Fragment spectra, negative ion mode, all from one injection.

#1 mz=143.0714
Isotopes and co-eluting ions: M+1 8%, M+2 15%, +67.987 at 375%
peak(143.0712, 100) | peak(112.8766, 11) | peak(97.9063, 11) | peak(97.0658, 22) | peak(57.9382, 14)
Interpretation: Composition C7H11O3-; not identified further. RT = 5.6 min CE 30.

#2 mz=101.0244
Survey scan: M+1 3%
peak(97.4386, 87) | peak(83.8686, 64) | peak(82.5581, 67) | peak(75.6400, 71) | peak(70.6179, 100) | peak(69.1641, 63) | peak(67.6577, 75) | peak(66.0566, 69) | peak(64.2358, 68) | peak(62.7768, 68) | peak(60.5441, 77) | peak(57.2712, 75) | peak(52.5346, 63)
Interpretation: Ion formula probably C4H5O3-. May be an in-source fragment. Much of the strong signal is not assigned to this ion. RT = 5.5 min CE 30.

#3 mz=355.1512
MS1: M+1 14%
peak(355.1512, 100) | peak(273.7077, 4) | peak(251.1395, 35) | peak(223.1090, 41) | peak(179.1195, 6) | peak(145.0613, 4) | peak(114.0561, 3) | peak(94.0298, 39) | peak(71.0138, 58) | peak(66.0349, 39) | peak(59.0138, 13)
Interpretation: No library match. Formula candidates: C16H23N2O7-, score 0.88. Top candidate: [M-H]- of C16H24N2O7. Mass differences fit C5H8O4 to 223.1090, C6H8O6 to 179.1195. RT = 5.6 min CE 30.

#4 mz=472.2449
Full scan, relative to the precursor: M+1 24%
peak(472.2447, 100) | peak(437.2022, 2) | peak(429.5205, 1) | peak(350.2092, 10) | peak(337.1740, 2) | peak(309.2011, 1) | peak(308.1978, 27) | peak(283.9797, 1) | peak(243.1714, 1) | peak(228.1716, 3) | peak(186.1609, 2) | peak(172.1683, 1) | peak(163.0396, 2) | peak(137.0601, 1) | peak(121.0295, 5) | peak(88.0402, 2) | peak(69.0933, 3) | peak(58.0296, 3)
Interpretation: Fragments: 350.2092 C18H28N3O4-, 308.1978 C16H26N3O3-. Tentatively Di-dihydrocaffeoyl spermidine, O=C(CCc1ccc(O)c(O)c1)NCCCCNCCCNC(=O)CCc1ccc(O)c(O)c1 (C25H35N3O6, [M-H]-). RT = 5.4 min CE 30.
Candidates for C25H35N3O6 [M-H]-, with the chance of each: Di-dihydrocaffeoyl spermidine, O=C(CCc1ccc(O)c(O)c1)NCCCCNCCCNC(=O)CCc1ccc(O)c(O)c1: 57%; NCCCNCCCCN(C(=O)CCc1ccc(O)c(O)c1)C(=O)CCc1ccc(O)c(O)c1: 12%; NCCCN(CCCCNC(=O)CCc1ccc(O)c(O)c1)C(=O)CCc1ccc(O)c(O)c1: 12%; NCCCCN(CCCNC(=O)CCc1ccc(O)c(O)c1)C(=O)CCc1ccc(O)c(O)c1: 9%; not listed: 10%

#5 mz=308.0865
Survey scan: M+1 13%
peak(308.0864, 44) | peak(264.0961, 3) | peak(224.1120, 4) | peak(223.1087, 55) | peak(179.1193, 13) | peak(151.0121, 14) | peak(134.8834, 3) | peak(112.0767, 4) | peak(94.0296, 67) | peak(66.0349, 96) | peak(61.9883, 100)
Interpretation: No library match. No formula scored well. RT = 5.6 min CE 30.

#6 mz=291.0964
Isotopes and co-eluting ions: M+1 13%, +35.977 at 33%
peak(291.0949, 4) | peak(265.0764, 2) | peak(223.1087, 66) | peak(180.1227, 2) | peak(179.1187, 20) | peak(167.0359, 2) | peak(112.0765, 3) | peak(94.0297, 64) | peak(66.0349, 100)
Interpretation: Ion C12H16N2NaO5-, likely [M-H+HCOONa]- of C11H16N2O3; structure open. This ion alone may not settle the call. RT = 5.6 min CE 30.

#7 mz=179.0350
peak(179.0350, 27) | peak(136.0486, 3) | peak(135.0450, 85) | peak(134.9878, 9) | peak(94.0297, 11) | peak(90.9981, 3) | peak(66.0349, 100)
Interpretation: Ion C9H7O4-, likely [M-H]- of C9H8O4; structure open. The spectrum may be mixed. RT = 5.6 min CE 30.

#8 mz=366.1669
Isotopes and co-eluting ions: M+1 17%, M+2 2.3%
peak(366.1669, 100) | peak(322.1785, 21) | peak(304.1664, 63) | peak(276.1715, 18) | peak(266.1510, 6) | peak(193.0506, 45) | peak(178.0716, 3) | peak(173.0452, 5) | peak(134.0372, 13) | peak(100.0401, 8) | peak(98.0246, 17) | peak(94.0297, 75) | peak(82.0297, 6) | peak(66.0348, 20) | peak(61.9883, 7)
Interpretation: Ion formula probably C17H24N3O6-. RT = 5.6 min CE 30.

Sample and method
Mass spectrometer: Thermo Scientific Q Exactive Plus
